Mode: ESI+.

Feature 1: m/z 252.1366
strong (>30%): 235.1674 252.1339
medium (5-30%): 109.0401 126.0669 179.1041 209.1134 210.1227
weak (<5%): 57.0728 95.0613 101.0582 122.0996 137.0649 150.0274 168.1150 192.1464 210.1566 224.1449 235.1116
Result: Precursor loses NH3 to 235.1116. Fragments with one fitting formula: 109.0401 C5H5N2O+, 95.0613 C5H7N2+. Retention time: 30 s.

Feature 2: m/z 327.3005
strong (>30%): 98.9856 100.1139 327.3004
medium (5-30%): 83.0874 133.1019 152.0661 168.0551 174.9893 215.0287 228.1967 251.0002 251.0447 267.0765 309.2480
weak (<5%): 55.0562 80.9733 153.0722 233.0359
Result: Best ion formula, uncertain: C19H39N2O2+. This spectrum alone may not be enough to confirm it. Retention time: 32 s.

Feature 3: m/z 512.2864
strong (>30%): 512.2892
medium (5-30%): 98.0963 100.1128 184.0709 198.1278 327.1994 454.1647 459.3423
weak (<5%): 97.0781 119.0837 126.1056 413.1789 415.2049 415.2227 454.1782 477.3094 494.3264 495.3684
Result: Fragments with one fitting formula: 100.1128 C6H14N+, 98.0963 C6H12N+. Retention time: 36 s.

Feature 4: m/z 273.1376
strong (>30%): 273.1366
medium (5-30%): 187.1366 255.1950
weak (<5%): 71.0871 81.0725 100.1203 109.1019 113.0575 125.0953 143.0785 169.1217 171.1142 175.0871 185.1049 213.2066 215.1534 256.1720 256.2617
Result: Fragments with one fitting formula: 109.1019 C8H13+. Retention time: 40 s.

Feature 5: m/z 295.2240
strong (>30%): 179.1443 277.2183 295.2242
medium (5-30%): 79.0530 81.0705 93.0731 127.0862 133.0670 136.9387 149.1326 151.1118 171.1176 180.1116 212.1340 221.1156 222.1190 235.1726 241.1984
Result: Fragments with one fitting formula: 81.0705 C6H9+. Retention time: 42 s.

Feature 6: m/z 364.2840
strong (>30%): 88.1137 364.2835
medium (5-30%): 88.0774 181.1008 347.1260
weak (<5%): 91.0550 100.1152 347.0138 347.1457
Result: Best ion formula, uncertain: C22H38NO3+. Another ion of the same compound would help confirm this. Some main peaks are unassigned, so the spectrum may be mixed. Retention time: 53 s.

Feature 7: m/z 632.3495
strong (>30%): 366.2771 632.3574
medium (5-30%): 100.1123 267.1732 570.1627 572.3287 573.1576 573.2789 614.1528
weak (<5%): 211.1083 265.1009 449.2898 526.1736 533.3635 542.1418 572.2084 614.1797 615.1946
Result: Precursor loses C3H9N to 573.2789. Fragments with one fitting formula: 100.1123 C6H14N+. Retention time: 65 s.

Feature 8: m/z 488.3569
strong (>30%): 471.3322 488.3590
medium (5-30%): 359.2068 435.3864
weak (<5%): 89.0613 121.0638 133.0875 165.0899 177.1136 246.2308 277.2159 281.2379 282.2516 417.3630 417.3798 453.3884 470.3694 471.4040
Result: Likely CC(C)(C)CC(C)(C)c1ccc(OCCOCCOCCOCCOCCOCCO)cc1 (C26H46O7, [M+NH4]+). A better scan would help confirm this. Retention time: 69 s.
Assigned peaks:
- m/z 359.2068 C18H31O7+ from *c1ccc(OCCOCCOCCOCCOCCOCCO)cc1
- m/z 471.3322 C26H47O7+ loss of NH3
- m/z 488.3590 precursor
Candidates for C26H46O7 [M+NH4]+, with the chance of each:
- 71% CC(C)(C)CC(C)(C)c1ccc(OCCOCCOCCOCCOCCOCCO)cc1
- 29% none of these

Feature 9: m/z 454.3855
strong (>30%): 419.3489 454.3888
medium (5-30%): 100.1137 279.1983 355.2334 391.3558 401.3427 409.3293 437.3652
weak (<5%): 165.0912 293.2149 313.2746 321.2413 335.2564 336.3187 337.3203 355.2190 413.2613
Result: Precursor loses H2O + NH3 to 419.3489, C2H7N to 409.3293. Retention time: 117 s.

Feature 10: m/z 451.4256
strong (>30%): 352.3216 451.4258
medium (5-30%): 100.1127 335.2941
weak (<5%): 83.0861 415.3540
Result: Ranked ion formulas (unconfirmed): C28H55N2O2+ 0.84. Assuming C28H55N2O2+: fragments: 352.3216 C22H42NO2+, 335.2941 C22H39O2+, 100.1127 C6H14N+. Retention time: 119 s.

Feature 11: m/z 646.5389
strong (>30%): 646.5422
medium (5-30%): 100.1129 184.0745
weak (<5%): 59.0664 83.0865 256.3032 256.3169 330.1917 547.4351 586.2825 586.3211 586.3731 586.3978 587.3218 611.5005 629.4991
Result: Fragments with one fitting formula: 100.1129 C6H14N+, 83.0865 C6H11+. Retention time: 128 s.

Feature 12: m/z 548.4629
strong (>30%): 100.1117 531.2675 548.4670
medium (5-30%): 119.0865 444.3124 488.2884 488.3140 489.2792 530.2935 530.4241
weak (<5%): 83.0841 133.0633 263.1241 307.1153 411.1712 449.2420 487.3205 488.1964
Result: Fragments with one fitting formula: 119.0865 C9H11+, 100.1117 C6H14N+. Retention time: 155 s.

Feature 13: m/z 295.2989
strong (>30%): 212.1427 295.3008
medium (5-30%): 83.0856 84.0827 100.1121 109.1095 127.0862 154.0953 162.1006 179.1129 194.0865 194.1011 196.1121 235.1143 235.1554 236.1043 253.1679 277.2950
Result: Fragments with one fitting formula: 83.0856 C6H11+. Retention time: 160 s.

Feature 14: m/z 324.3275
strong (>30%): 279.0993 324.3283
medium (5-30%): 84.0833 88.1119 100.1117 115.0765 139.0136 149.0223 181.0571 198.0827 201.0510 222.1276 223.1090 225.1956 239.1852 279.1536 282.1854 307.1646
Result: Fragments with one fitting formula: 100.1117 C6H14N+, 88.1119 C5H14N+. Retention time: 162 s.

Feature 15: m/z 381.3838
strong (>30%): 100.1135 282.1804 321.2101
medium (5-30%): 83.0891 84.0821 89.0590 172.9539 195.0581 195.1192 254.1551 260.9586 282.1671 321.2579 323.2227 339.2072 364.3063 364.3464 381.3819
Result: Fragments with one fitting formula: 89.0590 C4H9O2+. Retention time: 163 s.

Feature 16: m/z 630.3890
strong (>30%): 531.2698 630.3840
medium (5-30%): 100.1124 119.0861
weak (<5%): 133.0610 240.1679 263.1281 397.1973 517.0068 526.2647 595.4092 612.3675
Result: Fragments with one fitting formula: 119.0861 C9H11+, 100.1124 C6H14N+. Retention time: 166 s.

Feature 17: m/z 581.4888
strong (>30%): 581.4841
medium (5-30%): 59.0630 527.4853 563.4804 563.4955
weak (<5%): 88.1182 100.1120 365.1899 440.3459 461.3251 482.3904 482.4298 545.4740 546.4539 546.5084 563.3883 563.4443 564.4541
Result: Precursor loses H2O to 563.4804, H2O + NH3 to 546.4539. Fragments with one fitting formula: 100.1120 C6H14N+. Retention time: 171 s.

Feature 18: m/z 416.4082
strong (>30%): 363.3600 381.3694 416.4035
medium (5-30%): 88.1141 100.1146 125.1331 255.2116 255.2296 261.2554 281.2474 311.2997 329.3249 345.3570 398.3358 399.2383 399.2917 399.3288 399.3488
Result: Best ion formula, uncertain: C25H54NO3+. A better scan would help confirm this. Retention time: 194 s.

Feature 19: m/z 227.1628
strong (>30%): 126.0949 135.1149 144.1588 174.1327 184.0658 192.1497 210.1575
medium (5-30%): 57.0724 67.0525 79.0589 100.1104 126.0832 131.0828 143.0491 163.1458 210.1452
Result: Best ion formula, uncertain: C13H23O3+. A better scan would help confirm this. Retention time: 195 s.

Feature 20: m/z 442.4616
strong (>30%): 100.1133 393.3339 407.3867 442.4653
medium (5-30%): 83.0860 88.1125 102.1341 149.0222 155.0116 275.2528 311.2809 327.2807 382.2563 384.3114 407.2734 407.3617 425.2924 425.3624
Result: Fragments with one fitting formula: 88.1125 C5H14N+, 83.0860 C6H11+. Retention time: 201 s.

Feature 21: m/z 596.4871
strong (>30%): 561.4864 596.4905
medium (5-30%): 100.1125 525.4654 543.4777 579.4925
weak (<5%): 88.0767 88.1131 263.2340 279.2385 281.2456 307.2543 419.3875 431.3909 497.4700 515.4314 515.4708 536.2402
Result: Fragments with one fitting formula: 100.1125 C6H14N+, 88.1131 C5H14N+, 88.0767 C4H10NO+. Retention time: 205 s.

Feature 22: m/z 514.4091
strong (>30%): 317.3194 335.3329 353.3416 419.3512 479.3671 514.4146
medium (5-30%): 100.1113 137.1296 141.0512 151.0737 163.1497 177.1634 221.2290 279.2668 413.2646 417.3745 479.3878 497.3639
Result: Best ion formula, uncertain: C29H56NO6+. Retention time: 207 s.
Assigned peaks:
- m/z 177.1634 C13H21+
- m/z 317.3194 C23H41+
- m/z 335.3329 C23H43O+
- m/z 353.3416 C23H45O2+
- m/z 417.3745 C28H49O2+ loss of CH7NO4
- m/z 419.3512 C27H47O3+ loss of C2H9NO3
- m/z 514.4146 precursor

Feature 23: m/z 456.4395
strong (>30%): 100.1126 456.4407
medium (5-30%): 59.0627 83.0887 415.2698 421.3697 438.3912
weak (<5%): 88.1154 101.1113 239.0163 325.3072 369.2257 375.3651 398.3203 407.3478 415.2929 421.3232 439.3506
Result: Best ion formula, uncertain: C28H58NO3+. Retention time: 217 s.
Assigned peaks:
- m/z 100.1126 C6H14N+
- m/z 456.4407 precursor

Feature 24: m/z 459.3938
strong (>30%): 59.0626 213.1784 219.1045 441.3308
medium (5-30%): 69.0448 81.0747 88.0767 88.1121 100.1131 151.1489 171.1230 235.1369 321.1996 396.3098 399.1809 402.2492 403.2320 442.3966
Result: Fragments with one fitting formula: 151.1489 C11H19+, 100.1131 C6H14N+, 88.1121 C5H14N+, 88.0767 C4H10NO+, 69.0448 C3H5N2+. Retention time: 222 s.

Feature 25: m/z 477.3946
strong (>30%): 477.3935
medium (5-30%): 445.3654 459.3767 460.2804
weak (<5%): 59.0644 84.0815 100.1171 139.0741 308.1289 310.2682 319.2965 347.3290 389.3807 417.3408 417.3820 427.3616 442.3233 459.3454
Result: Fragments with one fitting formula: 84.0815 C5H10N+. Retention time: 232 s.

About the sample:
Run type: pooled QC
Method: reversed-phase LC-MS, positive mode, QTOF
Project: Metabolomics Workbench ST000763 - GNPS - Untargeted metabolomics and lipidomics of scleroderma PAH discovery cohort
